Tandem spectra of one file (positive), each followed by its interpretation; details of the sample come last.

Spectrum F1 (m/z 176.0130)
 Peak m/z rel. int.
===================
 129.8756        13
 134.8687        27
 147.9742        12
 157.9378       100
Reads as inorganic or metal-containing ion. (p = 0.65) The spectrum may be mixed. Eluted at 402 s. Collision energy 35.

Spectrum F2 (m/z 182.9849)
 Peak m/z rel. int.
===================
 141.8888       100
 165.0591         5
Reads as inorganic or metal-containing ion. (p = 0.65). Eluted at 405 s. Collision energy 35.

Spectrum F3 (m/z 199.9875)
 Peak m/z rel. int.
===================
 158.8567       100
Reads as inorganic or metal-containing ion. A better scan would help confirm this. (p = 0.78) The spectrum may be mixed. Eluted at 410 s. Collision energy 35.

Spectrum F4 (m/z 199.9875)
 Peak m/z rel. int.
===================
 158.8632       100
Reads as inorganic or metal-containing ion. A better scan would help confirm this. (p = 0.78) The spectrum may be mixed. Eluted at 414 s. Collision energy 35.

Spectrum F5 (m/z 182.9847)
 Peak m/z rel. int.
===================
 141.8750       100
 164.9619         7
Reads as inorganic or metal-containing ion. (p = 0.65). Eluted at 416 s. Collision energy 35.

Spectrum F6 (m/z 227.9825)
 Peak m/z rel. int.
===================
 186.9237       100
Reads as inorganic or metal-containing ion. A better scan would help confirm this. (p = 0.78). Eluted at 419 s. Collision energy 35.

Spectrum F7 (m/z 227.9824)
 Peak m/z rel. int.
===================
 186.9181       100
Reads as inorganic or metal-containing ion. (p = 0.65). Eluted at 421 s. Collision energy 35.

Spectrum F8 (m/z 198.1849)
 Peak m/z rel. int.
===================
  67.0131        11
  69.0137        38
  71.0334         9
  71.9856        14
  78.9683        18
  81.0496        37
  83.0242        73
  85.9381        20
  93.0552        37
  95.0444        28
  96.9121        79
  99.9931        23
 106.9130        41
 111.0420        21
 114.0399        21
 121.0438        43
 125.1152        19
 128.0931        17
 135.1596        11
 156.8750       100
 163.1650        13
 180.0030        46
Tentative composition C12H24NO+. Some main peaks are unassigned, so the spectrum may be mixed. The spectrum may be mixed. Eluted at 421 s. Collision energy 35.

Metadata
Listed for the study as a whole: Petroselinum crispum, blank sample
Mass spectrometer: LTQ-FT (Thermo Fisher Scientific)
This injection: organism: Petroselinum crispum; tissue: shoot; cultivar: Paramount; treatment: cultivation shelf grown
Data set: LC-MS analysis of parsley
Repository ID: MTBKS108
